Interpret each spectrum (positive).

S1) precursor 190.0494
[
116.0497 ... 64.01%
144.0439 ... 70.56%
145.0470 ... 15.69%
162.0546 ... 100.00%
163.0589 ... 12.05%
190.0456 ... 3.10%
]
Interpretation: Likely Kynurenic acid, O=C(O)c1cc(=O)c2ccccc2[nH]1 (C10H7NO3, [M+H]+). Likely class: Quinolines and derivatives. Estimated probability 0.79. Eluted at 3.8 min.
Peak assignments: 162.0546 C9H8NO2+ (CO lost) | 144.0439 C9H6NO+ (CH2O2 lost) | 116.0497 C8H6N+ (C2H2O3 lost)
Candidates for C10H7NO3 [M+H]+, with the chance of each: Kynurenic acid, O=C(O)c1cc(=O)c2ccccc2[nH]1, p=0.79 | 8-hydroxy-2-quinolinecarboxylic acid, O=C(O)c1ccc2cccc(O)c2n1, p=0.05 | other, p=0.16

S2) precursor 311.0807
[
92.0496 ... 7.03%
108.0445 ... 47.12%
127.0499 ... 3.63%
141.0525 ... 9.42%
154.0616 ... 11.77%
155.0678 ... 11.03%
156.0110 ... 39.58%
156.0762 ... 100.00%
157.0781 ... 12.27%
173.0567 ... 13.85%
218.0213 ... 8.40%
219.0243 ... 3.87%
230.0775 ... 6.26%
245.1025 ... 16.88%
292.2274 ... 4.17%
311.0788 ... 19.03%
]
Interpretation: Likely Sulfadimethoxine, COc1cc(NS(=O)(=O)c2ccc(N)cc2)nc(OC)n1 (C12H14N4O4S, [M+H]+). Likely class: Benzene and substituted derivatives. Estimated probability 0.78. Eluted at 5.2 min.
Peak assignments: 311.0788 C12H15N4O4S+ precursor | 245.1025 C12H13N4O2+ (H2O2S lost) | 173.0567 C6H9N2O4+ | 156.0762 C6H10N3O2+ from *Nc1cc(OC)nc(OC)n1 | 156.0110 C6H6NO2S+ from *S(=O)(=O)c1ccc(N)cc1 | 154.0616 C6H8N3O2+ from *Nc1cc(OC)nc(OC)n1 | 108.0445 C6H6NO+ | 92.0496 C6H6N+ from *c1ccc(N)cc1
Candidates for C12H14N4O4S [M+H]+, with the chance of each: Sulfadimethoxine, COc1cc(NS(=O)(=O)c2ccc(N)cc2)nc(OC)n1, p=0.78 | sulphamoprine, COc1cc(OC)nc(NS(=O)(=O)c2ccc(N)cc2)n1, p=0.09 | Sulfadoxine, COc1ncnc(NS(=O)(=O)c2ccc(N)cc2)c1OC, p=0.05 | other, p=0.08

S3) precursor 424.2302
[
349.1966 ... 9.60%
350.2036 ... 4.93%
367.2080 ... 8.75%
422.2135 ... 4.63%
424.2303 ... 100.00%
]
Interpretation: C20H35NNaO7+; most likely C20H35NO7 as [M+Na]+. No structure assigned. Another ion of the same compound would help confirm this. Estimated probability 0.85. Eluted at 5.5 min.
Peak assignments: 424.2303 C20H35NNaO7+ precursor | 349.1966 C18H30NaO5+ (C2H5NO2 lost)

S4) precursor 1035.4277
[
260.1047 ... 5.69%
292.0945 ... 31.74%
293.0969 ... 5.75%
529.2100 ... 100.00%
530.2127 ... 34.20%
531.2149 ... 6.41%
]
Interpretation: The ion is C64H60N4NaO8+. Some main peaks are unassigned, so the spectrum may be mixed. Eluted at 8.0 min.

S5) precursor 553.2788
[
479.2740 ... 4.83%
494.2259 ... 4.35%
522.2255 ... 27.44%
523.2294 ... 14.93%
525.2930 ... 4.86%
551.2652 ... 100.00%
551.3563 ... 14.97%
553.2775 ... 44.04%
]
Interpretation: Tentative formulas, best first: C32H41O8+ (79% of fragment height). Eluted at 8.8 min.

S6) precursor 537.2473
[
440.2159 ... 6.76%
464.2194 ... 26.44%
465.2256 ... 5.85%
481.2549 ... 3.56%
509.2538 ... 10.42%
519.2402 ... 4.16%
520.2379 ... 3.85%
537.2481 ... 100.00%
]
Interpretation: C32H33N4O4+; most likely C32H32N4O4 as [M+H]+. No structure assigned. A better scan would help confirm this. Estimated probability 0.75. Eluted at 9.4 min.
Peak assignments: 537.2481 C32H33N4O4+ precursor | 519.2402 C32H31N4O3+ (H2O lost) | 509.2538 C31H33N4O3+ (CO lost) | 481.2549 C30H33N4O2+ (C2O2 lost) | 464.2194 C31H30NO3+ (CH3N3O lost) | 440.2159 C31H26N3+ (CH7NO4 lost)
Candidates for C32H32N4O4 [M+H]+, with the chance of each: C=Cc1c(C)c2cc3nc(cc4[nH]c(cc5nc(cc1[nH]2)C(C)=C5CC)c(C)c4C(=O)O)C(CCC(=O)O)=C3C, p=0.08 | CCC1=C(C)C2=CC3=NC(=CC4=NC(=CC5=NC(=CC1=N2)C(C)=C5)C(C)=C4CCC(=O)O)C(CCC(=O)O)=C3C, p=0.04 | other, p=0.88

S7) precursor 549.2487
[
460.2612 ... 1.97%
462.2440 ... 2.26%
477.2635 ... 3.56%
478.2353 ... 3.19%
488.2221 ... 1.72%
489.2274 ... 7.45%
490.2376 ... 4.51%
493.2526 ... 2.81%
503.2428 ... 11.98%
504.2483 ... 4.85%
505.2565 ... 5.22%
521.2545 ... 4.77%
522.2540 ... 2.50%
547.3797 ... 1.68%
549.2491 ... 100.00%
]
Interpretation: Precursor loses CO to 521.2545, CO2 to 505.2565, CH2O2 to 503.2428, C2H4O2 to 489.2274. Tentative formulas, best first: C32H37O8+ (90% of fragment height); C20H41N2O15+ (90% of fragment height). Eluted at 10.5 min.

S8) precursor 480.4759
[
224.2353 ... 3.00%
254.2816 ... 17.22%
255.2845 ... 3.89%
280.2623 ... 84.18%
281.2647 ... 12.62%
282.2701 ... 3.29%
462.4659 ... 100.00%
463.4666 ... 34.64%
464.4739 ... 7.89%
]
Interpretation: Ion formula probably C31H62NO2+. Estimated probability 0.78. Eluted at 13.0 min.
Peak assignments: 462.4659 C31H60NO+ (H2O lost) | 280.2623 C18H34NO+ | 254.2816 C17H36N+

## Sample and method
Source given for the study: Homo sapiens
Mass spectrometer: maXis
Study: Mattress Dust
Repository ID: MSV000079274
